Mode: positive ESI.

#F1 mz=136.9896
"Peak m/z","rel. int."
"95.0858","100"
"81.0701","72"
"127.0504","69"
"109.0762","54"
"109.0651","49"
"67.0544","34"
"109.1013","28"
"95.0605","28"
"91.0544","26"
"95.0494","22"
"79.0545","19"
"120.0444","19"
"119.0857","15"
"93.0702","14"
Formula: undetermined. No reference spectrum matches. Observed at 153 s.

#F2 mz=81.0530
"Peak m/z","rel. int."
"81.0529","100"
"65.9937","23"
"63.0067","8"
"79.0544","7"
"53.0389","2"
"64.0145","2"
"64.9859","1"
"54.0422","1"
Formula: undetermined. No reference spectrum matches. Observed at 153 s.

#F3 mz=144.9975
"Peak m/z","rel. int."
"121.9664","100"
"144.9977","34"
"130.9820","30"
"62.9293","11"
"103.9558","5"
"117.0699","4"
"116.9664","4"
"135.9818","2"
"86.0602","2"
Reads as inorganic or metal-containing ion. Observed at 154 s.

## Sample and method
MS platform: Q Exactive HF
Study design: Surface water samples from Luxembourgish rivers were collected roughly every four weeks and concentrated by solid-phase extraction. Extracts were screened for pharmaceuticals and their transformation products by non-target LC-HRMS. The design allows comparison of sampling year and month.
Setting: river, Luxembourg monitoring
Extract: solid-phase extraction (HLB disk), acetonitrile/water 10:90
Material: river surface water
Method: LC-HRMS Q Exactive HF, positive mode
Dataset: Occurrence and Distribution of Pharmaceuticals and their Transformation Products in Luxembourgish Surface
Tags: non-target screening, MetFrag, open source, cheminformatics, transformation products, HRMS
